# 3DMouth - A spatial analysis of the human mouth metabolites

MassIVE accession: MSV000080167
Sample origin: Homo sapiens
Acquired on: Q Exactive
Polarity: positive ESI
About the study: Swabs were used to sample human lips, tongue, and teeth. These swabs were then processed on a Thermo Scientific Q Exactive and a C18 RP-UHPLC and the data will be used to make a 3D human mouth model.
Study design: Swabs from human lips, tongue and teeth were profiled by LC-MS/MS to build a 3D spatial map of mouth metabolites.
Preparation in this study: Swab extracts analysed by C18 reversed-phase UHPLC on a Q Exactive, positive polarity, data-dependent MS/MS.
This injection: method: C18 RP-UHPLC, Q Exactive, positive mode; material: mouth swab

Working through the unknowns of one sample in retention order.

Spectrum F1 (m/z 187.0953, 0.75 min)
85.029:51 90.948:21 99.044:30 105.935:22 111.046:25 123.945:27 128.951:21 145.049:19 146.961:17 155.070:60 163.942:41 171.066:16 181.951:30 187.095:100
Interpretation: Losses from the precursor: C3H6 to 145.049. Small ions: 111.046 C6H7O2+, 85.029 C4H5O2+. No confident formula. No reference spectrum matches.

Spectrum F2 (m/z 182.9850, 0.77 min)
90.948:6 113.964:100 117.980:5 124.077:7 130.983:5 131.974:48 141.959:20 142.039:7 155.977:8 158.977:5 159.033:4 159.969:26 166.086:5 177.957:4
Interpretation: Likely inorganic or metal-containing ion.

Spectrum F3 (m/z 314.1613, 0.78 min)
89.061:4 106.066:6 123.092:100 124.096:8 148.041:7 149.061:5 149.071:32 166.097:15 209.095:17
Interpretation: C16H20N5O2+; most likely C16H19N5O2 as [M+H]+. No structure assigned.
Peak formulas, by exact mass: 106.066 C7H8N+; 123.092 C7H11N2+; 148.041 C8H6NO2+; 149.061 C9H9O2+; 149.071 C8H9N2O+; 166.097 C8H12N3O+

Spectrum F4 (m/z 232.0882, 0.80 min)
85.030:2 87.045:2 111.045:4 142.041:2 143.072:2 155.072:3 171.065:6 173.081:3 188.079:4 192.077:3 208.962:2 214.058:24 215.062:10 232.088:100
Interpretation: Best ion formula, uncertain: C9H12N4NaO2+. The selected precursor is its M+1 isotope peak.

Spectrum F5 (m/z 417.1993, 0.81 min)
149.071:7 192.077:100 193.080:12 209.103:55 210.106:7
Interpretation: Best ion formula, uncertain: C18H25N8O4+. This ion alone may not settle the call.
Peak formulas, by exact mass: 149.071 C8H9N2O+; 192.077 C9H10N3O2+; 209.103 C9H13N4O2+

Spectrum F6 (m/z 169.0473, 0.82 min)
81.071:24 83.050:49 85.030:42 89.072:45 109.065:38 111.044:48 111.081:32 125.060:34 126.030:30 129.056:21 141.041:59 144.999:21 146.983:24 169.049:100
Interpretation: The ion at 85.030 would be the monomer if this is a proton-bound dimer. Small ions: 85.030 C4H5O2+. No confident formula. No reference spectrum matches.

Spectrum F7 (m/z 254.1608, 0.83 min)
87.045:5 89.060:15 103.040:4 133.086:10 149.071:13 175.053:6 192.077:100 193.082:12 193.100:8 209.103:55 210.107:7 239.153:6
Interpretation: Best ion formula, uncertain: C10H24NO6+. The call may need more than this one scan. Some main peaks are unassigned, so the spectrum may be mixed.

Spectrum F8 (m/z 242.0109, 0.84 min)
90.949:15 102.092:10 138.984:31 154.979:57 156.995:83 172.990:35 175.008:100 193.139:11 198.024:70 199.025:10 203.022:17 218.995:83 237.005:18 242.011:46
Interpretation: Likely iron adduct ion: FeC8H12NO4+.
